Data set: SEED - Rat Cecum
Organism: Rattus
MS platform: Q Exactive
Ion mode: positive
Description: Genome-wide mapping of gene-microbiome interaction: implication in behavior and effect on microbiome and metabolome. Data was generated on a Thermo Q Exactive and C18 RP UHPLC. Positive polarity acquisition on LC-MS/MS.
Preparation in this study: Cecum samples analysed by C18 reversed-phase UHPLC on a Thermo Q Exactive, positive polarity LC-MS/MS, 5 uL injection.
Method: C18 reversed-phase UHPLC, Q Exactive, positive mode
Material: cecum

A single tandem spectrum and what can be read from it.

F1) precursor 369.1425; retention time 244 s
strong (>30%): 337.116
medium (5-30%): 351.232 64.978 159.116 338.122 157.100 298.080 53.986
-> Losses from the precursor: CH4O to 337.116. Low-mass fragments fit 159.116 C12H15+.
